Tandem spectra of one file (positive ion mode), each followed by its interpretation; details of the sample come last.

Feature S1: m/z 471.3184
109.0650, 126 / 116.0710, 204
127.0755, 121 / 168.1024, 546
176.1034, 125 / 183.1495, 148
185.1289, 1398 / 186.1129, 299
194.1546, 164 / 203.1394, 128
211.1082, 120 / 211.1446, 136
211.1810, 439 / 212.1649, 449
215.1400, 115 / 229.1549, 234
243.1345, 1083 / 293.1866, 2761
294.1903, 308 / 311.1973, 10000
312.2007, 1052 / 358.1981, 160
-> Candidate ion formulas, none certain: C23H43N4O6+, score 0.10. It comes off at 2.9 min.

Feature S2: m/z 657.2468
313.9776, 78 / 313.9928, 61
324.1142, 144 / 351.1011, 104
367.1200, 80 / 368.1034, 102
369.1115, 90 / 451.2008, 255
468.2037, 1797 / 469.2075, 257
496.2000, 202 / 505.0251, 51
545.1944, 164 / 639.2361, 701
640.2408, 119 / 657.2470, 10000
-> Candidate ion formulas, none certain: C36H37N2O10+, score 0.12. Losses from the precursor: H2O to 639.2361. It comes off at 3.6 min.

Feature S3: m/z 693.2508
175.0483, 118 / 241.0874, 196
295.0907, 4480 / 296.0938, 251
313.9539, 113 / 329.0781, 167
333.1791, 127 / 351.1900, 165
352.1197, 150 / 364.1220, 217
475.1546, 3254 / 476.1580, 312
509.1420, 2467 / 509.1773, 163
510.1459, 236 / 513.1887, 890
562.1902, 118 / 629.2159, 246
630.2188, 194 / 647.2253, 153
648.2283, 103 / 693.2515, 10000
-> Candidate ion formulas, none certain: C32H41N2O15+, score 0.15; C33H45N2O10S2+, score 0.09. Losses from the precursor: C6H12O6 to 513.1887. It comes off at 3.7 min.

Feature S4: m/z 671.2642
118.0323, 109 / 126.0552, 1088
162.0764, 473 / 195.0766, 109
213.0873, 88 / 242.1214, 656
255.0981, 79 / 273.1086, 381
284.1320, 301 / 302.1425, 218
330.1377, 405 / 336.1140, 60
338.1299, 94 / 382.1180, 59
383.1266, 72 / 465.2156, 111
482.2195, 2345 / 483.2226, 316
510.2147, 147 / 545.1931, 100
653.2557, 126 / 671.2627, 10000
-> Fragments with one fitting formula: 126.0552 C6H8NO2+. It comes off at 3.8 min.

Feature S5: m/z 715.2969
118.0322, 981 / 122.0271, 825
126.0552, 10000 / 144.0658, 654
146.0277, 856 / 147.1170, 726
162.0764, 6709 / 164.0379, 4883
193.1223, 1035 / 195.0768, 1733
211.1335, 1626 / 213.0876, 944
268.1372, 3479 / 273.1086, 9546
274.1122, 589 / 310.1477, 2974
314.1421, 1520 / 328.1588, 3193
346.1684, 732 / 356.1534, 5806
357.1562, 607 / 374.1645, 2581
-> Fragments with one fitting formula: 147.1170 C11H15+, 144.0658 C6H10NO3+, 126.0552 C6H8NO2+. It comes off at 2.9 min.

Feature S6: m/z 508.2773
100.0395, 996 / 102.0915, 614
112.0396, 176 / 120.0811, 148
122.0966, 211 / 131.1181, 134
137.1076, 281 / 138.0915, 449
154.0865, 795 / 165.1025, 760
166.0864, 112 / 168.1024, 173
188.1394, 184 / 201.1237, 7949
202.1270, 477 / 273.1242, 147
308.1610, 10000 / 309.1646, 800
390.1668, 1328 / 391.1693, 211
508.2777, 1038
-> Fragments with one fitting formula: 165.1025 C9H13N2O+, 154.0865 C8H12NO2+, 102.0915 C5H12NO+, 100.0395 C4H6NO2+. It comes off at 3.6 min.

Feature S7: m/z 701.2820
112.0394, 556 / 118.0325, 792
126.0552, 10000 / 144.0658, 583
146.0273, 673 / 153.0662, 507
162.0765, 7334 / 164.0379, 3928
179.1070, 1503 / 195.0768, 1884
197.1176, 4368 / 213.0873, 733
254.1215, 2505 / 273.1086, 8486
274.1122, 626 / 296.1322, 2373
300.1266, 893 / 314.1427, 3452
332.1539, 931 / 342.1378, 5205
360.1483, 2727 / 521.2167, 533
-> Candidate ion formulas, none certain: C28H49N2O16S+, score 0.50; C25H53N2O16S2+, score 0.49. Fragments with one fitting formula: 144.0658 C6H10NO3+, 126.0552 C6H8NO2+, 112.0394 C5H6NO2+. It comes off at 2.4 min.

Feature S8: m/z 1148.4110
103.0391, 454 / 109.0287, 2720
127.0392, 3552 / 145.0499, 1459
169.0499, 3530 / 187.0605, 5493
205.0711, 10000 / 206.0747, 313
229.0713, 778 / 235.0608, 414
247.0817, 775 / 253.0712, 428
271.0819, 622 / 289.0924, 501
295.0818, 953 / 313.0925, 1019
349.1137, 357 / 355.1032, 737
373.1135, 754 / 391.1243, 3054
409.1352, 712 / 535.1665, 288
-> Fragments with one fitting formula: 127.0392 C6H7O3+, 109.0287 C6H5O2+. It comes off at 2.2 min.

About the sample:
Organism or sample type: Streptomyces sp.
Acquired on: Q Exactive
Study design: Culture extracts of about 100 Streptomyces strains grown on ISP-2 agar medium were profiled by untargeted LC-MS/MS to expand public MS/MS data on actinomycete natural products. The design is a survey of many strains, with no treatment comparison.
Material: culture extract
Time: 14 days
Extract: methanol
Method: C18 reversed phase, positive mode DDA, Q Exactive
Medium: ISP-2 agar
Data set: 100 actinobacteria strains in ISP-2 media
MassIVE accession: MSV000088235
